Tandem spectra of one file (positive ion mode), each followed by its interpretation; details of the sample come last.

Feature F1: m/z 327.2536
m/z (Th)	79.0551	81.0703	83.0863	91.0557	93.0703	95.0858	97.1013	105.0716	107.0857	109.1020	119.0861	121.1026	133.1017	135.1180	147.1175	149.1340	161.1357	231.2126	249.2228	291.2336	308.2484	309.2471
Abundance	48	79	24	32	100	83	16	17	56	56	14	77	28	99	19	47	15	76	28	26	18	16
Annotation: C19H35O4+; most likely C19H34O4 as [M+H]+. No structure assigned. This scan alone may not settle the call. tR 367 s.
Assigned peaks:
- m/z 79.0551 C6H7+
- m/z 81.0703 C6H9+
- m/z 83.0863 C6H11+
- m/z 91.0557 C7H7+
- m/z 93.0703 C7H9+
- m/z 95.0858 C7H11+
- m/z 97.1013 C7H13+
- m/z 105.0716 C8H9+
- m/z 107.0857 C8H11+
- m/z 109.1020 C8H13+
- m/z 119.0861 C9H11+
- m/z 121.1026 C9H13+
- m/z 133.1017 C10H13+ (loss of C9H22O4)
- m/z 135.1180 C10H15+ (loss of C9H20O4)
- m/z 147.1175 C11H15+ (loss of C8H20O4)
- m/z 149.1340 C11H17+ (loss of C8H18O4)
- m/z 231.2126 C17H27+ (loss of C2H8O4)
- m/z 249.2228 C17H29O+ (loss of C2H6O3)
- m/z 291.2336 C19H31O2+ (loss of 2 H2O)
- m/z 309.2471 C19H33O3+ (loss of H2O)
Chance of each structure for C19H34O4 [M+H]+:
- Avocadyne Acetate, C#CCCCCCCCCCCCC(O)CC(O)COC(C)=O, p=0.30
- 1,2-dihydroxyheptadec-16-yn-4-yl acetate, C#CCCCCCCCCCCCC(CC(O)CO)OC(C)=O, p=0.04
- something else, p=0.66

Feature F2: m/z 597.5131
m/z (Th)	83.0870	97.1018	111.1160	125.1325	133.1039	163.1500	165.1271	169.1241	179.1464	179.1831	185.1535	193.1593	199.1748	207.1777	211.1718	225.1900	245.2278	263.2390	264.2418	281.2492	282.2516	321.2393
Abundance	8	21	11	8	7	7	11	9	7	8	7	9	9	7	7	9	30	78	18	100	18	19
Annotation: Tentative composition C36H69O6+. This scan alone may not settle the call. tR 360 s.
Assigned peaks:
- m/z 83.0870 C6H11+
- m/z 97.1018 C7H13+
- m/z 111.1160 C8H15+
- m/z 125.1325 C9H17+
- m/z 133.1039 C10H13+
- m/z 163.1500 C12H19+
- m/z 165.1271 C11H17O+
- m/z 169.1241 C10H17O2+
- m/z 185.1535 C11H21O2+
- m/z 193.1593 C13H21O+
- m/z 207.1777 C14H23O+
- m/z 211.1718 C13H23O2+
- m/z 245.2278 C18H29+
- m/z 263.2390 C18H31O+
- m/z 281.2492 C18H33O2+

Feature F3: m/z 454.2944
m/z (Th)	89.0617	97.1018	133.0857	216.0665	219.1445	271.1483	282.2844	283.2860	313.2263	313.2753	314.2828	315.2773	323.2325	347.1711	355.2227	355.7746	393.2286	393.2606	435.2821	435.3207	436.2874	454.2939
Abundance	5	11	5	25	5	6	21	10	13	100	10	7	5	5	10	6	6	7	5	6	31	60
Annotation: A weak lead: LPE 16:0, C21H44NO7P, [M+H]+. tR 361 s.
Assigned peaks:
- m/z 89.0617 C4H9O2+
- m/z 97.1018 C7H13+
- m/z 133.0857 C6H13O3+
- m/z 282.2844 C18H36NO+ (loss of C3H9O6P)
- m/z 313.2753 C19H37O3+ (loss of C2H8NO4P)
- m/z 355.2227 C16H36O6P+ (loss of C5H9NO)
- m/z 436.2874 C21H43NO6P+ (loss of H2O)
- m/z 454.2939 C21H45NO7P+ precursor

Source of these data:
Source: Homo sapiens
Instrument: impact
This injection: material: feces; method: C18 reverse phase, ESI positive, Maxis Impact HD; time: day 0; clinical group: healthy; extract: ethanol-water (9:1)
Data set: Malawi Legume Study
